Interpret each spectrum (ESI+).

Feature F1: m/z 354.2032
69.034 = 26 [C4H5O+]; 70.066 = 61 [C4H8N+]; 71.050 = 21 [C4H7O+]; 72.082 = 23 [C4H10N+]; 81.034 = 51 [C5H5O+]; 84.082 = 45 [C5H10N+]; 86.097 = 32 [C5H12N+]; 99.045 = 35 [C5H7O2+]; 110.072 = 21 [C5H8N3+]; 116.071 = 29 [C5H10NO2+]; 128.071 = 43 [C6H10NO2+]; 130.087 = 20 [C6H12NO2+]; 136.062 = 31 [C4H10NO4+]; 162.042 = 26 [C5H8NO5+]; 194.103 = 23 [C7H16NO5+]; 221.056 = 222; 290.187 = 22 [C16H24N3O2+ (CH2O2 + H2O lost)]; 293.187 = 31 [C16H25N2O3+ (CH3NO2 lost)]; 308.198 = 401 [C16H26N3O3+ (CH2O2 lost)]; 310.214 = 32 [C16H28N3O3+ (CO2 lost)]; 337.104 = 90; 354.203 = 1000 [C17H28N3O5+ precursor]
ID: Tentative composition C17H28N3O5+. This ion alone may not settle the call. (p = 0.62). tR 9.1 min.

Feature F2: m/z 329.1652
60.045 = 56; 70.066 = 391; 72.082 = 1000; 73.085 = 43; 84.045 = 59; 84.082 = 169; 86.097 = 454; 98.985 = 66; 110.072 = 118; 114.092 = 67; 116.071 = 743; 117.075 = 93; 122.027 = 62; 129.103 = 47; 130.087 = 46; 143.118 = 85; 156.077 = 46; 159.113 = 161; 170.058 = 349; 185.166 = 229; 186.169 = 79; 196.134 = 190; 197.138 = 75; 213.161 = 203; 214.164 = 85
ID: Low-mass fragments fit 116.071 C5H10NO2+, 114.092 C6H12NO+, 110.072 C5H8N3+, 86.097 C5H12N+, 84.082 C5H10N+, 84.045 C4H6NO+, 72.082 C4H10N+, 70.066 C4H8N+, 60.045 C2H6NO+. Commonly read as 86.097 (leucine or isoleucine immonium), 84.082 (lysine or pipecolate immonium), 70.066 (proline immonium), though other structures fit. Ranked ion formulas (unconfirmed): C14H25N4O3S+ 0.22. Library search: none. tR 8.8 min.

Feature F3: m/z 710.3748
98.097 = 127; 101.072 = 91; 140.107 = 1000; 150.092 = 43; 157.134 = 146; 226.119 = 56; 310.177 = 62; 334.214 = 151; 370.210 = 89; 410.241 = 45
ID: Low-mass fragments fit 101.072 C4H9N2O+, 98.097 C6H12N+. No confident formula. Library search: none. tR 8.9 min.

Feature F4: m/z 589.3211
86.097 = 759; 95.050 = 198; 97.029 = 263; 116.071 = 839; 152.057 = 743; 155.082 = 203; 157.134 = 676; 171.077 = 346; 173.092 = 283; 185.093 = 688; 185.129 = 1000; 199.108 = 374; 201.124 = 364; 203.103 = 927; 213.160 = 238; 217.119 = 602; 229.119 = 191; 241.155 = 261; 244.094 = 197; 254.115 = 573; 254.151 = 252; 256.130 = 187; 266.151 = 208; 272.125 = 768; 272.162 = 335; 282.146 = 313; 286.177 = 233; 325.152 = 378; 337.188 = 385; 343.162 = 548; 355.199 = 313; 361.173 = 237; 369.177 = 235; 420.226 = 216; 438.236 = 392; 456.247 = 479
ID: Low-mass fragments fit 173.092 C7H13N2O3+, 171.077 C7H11N2O3+, 116.071 C5H10NO2+, 97.029 C5H5O2+, 95.050 C6H7O+, 86.097 C5H12N+. Commonly read as 86.097 (leucine or isoleucine immonium), though other structures fit. Ranked ion formulas (unconfirmed): C25H45N6O10+ 0.08. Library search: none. tR 8.7 min.

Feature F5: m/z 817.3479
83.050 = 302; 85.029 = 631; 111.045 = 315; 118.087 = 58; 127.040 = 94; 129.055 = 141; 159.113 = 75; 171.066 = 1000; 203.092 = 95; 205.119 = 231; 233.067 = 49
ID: Low-mass fragments fit 118.087 C5H12NO2+, 111.045 C6H7O2+, 85.029 C4H5O2+, 83.050 C5H7O+. No confident formula. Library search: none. tR 8.5 min.

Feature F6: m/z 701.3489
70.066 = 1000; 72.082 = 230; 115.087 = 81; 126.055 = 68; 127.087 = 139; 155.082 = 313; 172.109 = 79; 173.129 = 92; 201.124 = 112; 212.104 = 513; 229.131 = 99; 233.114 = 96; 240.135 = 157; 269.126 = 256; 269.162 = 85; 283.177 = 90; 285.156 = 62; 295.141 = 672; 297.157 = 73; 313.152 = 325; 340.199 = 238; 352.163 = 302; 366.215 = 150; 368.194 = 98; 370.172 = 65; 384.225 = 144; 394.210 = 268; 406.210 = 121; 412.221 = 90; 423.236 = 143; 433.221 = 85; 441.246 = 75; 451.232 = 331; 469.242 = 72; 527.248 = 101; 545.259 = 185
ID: Low-mass fragments fit 172.109 C7H14N3O2+, 115.087 C5H11N2O+, 72.082 C4H10N+, 70.066 C4H8N+. Commonly read as 70.066 (proline immonium), though other structures fit. No confident formula. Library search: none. tR 8.5 min.

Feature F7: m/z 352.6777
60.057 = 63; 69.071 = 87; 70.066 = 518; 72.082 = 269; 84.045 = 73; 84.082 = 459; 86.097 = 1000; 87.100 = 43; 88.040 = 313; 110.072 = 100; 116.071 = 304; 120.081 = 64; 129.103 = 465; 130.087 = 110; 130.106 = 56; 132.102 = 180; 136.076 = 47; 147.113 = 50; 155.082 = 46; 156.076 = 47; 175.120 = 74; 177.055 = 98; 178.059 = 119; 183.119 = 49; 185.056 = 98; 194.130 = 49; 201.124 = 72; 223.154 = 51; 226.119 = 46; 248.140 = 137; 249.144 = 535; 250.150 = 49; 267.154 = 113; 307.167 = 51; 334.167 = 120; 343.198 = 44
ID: Low-mass fragments fit 147.113 C6H15N2O2+, 120.081 C8H10N+, 116.071 C5H10NO2+, 110.072 C5H8N3+, 88.040 C3H6NO2+, 86.097 C5H12N+, 84.082 C5H10N+, 84.045 C4H6NO+, 72.082 C4H10N+, 70.066 C4H8N+, 69.071 C5H9+. Commonly read as 86.097 (leucine or isoleucine immonium), 84.082 (lysine or pipecolate immonium), 70.066 (proline immonium), though other structures fit. No confident formula. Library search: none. tR 9.0 min.

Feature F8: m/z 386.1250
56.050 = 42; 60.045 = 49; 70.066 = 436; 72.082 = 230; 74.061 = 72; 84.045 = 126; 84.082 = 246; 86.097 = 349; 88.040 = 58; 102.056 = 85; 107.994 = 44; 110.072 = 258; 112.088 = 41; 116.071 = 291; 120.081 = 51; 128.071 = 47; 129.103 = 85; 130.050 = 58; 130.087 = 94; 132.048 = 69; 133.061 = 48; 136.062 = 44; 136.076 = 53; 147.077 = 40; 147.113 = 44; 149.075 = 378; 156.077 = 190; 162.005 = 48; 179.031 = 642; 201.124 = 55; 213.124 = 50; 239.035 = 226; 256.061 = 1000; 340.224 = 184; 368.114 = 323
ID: Low-mass fragments fit 156.077 C6H10N3O2+, 130.050 C5H8NO3+, 120.081 C8H10N+, 116.071 C5H10NO2+, 110.072 C5H8N3+, 102.056 C4H8NO2+, 88.040 C3H6NO2+, 86.097 C5H12N+, 84.082 C5H10N+, 84.045 C4H6NO+, 74.061 C3H8NO+, 72.082 C4H10N+, 70.066 C4H8N+. Commonly read as 110.072 (histidine immonium), 86.097 (leucine or isoleucine immonium), 84.082 (lysine or pipecolate immonium), though other structures fit. Ranked ion formulas (unconfirmed): C12H24N3O9S+ 0.12. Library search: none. tR 8.5 min.

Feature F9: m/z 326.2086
70.066 = 794 [C4H8N+]; 72.082 = 83 [C4H10N+]; 84.082 = 120 [C5H10N+]; 86.097 = 164 [C5H12N+]; 110.072 = 64 [C5H8N3+]; 116.071 = 378 [C5H10NO2+]; 120.081 = 43 [C8H10N+]; 183.150 = 1000 [C10H19N2O+]; 211.145 = 354 [C11H19N2O2+]; 229.155 = 74 [C11H21N2O3+ (C5H7NO lost)]
ID: [M+H]+ of C16H27N3O4; a weak lead is Pro-Ile-Pro, CCC(C)C(NC(=O)C1CCCN1)C(=O)N1CCCC1C(=O)O or something close to it. (p = 0.50). tR 8.9 min.
Chance of each structure for C16H27N3O4 [M+H]+: 22% Pro-Ile-Pro, CCC(C)C(NC(=O)C1CCCN1)C(=O)N1CCCC1C(=O)O; 7% Pro-Leu-Pro, CC(C)CC(NC(=O)C1CCCN1)C(=O)N1CCCC1C(=O)O; 4% Ile-Pro-Pro, CCC(C)C(N)C(=O)N1CCCC1C(=O)N1CCCC1C(=O)O; 67% none of these

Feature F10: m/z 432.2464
60.045 = 102 [C2H6NO+]; 70.066 = 717 [C4H8N+]; 72.082 = 511 [C4H10N+]; 84.045 = 144 [C4H6NO+]; 84.082 = 406 [C5H10N+]; 86.097 = 1000 [C5H12N+]; 87.056 = 448 [C3H7N2O+]; 87.101 = 99; 88.040 = 93 [C3H6NO2+]; 102.056 = 98 [C4H8NO2+]; 110.072 = 235 [C5H8N3+]; 114.067 = 118 [C4H8N3O+]; 116.071 = 330 [C5H10NO2+]; 118.087 = 116 [C5H12NO2+]; 120.081 = 189 [C8H10N+]; 126.092 = 305 [C7H12NO+]; 127.087 = 101 [C6H11N2O+]; 129.103 = 196 [C6H13N2O+]; 130.087 = 126 [C6H12NO2+]; 132.102 = 157 [C6H14NO2+]; 144.102 = 95 [C7H14NO2+]; 156.077 = 102 [C6H10N3O2+]; 159.113 = 496 [C7H15N2O2+]; 173.093 = 134 [C7H13N2O3+]; 173.129 = 799 [C8H17N2O2+]; 186.124 = 125 [C8H16N3O2+]; 187.108 = 297 [C8H15N2O3+]; 198.077 = 289 [C9H12NO4+]; 200.141 = 93 [C9H18N3O2+]; 201.124 = 303 [C9H17N2O3+]; 212.092 = 136 [C10H14NO4+]; 215.103 = 330 [C9H15N2O4+]; 229.119 = 157 [C10H17N2O4+]; 232.130 = 149 [C9H18N3O4+]; 255.135 = 552 [C12H19N2O4+]; 283.130 = 202 [C13H19N2O5+]
ID: Tentative composition C18H34N5O7+. (p = 0.59). tR 9.1 min.

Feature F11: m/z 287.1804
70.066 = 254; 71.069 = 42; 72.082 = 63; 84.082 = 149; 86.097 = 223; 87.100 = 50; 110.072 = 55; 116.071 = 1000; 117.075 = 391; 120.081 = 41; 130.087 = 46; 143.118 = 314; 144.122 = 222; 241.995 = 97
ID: Likely formula C13H23N3O4 ([M+H]+, ion C13H24N3O4+). Likely class: Carboxylic acids and derivatives. What was isolated is the M+1 isotope of that ion. (p = 0.85). tR 8.8 min.

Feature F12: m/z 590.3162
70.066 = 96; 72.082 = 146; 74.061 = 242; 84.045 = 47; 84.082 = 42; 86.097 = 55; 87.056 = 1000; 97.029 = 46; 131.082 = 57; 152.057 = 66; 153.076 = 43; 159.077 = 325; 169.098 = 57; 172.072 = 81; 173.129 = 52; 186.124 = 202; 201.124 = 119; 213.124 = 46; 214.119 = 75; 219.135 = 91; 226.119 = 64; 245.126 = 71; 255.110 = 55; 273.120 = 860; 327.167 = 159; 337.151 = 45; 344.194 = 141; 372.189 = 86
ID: Low-mass fragments fit 172.072 C6H10N3O3+, 159.077 C6H11N2O3+, 131.082 C5H11N2O2+, 87.056 C3H7N2O+, 86.097 C5H12N+, 74.061 C3H8NO+, 72.082 C4H10N+, 70.066 C4H8N+. No confident formula. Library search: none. tR 8.6 min.

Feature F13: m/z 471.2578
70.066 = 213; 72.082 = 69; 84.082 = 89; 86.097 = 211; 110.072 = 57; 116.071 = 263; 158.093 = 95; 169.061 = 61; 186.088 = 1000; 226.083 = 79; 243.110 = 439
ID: Low-mass fragments fit 169.061 C7H9N2O3+, 158.093 C6H12N3O2+, 116.071 C5H10NO2+, 110.072 C5H8N3+, 86.097 C5H12N+, 84.082 C5H10N+, 72.082 C4H10N+, 70.066 C4H8N+. Commonly read as 70.066 (proline immonium), though other structures fit. No confident formula. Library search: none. tR 9.1 min.

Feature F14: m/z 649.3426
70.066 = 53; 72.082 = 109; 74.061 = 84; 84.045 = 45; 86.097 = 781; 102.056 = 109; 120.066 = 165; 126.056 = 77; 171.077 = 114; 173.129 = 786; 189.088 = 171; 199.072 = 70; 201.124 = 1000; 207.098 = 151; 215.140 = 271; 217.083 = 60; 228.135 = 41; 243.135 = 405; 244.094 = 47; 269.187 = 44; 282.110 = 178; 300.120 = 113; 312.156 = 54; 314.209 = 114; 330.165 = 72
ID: Low-mass fragments fit 171.077 C7H11N2O3+, 120.066 C4H10NO3+, 102.056 C4H8NO2+, 86.097 C5H12N+, 74.061 C3H8NO+, 72.082 C4H10N+, 70.066 C4H8N+. Commonly read as 86.097 (leucine or isoleucine immonium), though other structures fit. Ranked ion formulas (unconfirmed): C27H49N6O12+ 0.10. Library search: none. tR 8.5 min.

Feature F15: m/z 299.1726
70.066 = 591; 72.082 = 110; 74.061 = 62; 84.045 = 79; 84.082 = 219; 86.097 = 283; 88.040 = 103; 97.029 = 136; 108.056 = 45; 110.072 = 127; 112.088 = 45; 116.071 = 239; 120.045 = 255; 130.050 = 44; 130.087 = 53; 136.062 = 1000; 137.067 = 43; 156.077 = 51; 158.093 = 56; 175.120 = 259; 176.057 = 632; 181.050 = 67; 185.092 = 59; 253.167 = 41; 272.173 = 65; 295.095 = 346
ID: Low-mass fragments fit 158.093 C6H12N3O2+, 156.077 C6H10N3O2+, 116.071 C5H10NO2+, 110.072 C5H8N3+, 97.029 C5H5O2+, 88.040 C3H6NO2+, 86.097 C5H12N+, 84.082 C5H10N+, 84.045 C4H6NO+, 74.061 C3H8NO+, 72.082 C4H10N+, 70.066 C4H8N+. Commonly read as 86.097 (leucine or isoleucine immonium), 84.082 (lysine or pipecolate immonium), 70.066 (proline immonium), though other structures fit. No confident formula. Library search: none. tR 8.5 min.

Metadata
Organism or sample type: Mus musculus
Mass spectrometer: Q-Exactive
Study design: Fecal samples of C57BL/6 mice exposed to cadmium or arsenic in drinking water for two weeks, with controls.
Medium: drinking water
Time: 2 weeks exposure
Material: feces
Method: nanoLC Q-Exactive positive DDA
Strain: C57BL/6
Data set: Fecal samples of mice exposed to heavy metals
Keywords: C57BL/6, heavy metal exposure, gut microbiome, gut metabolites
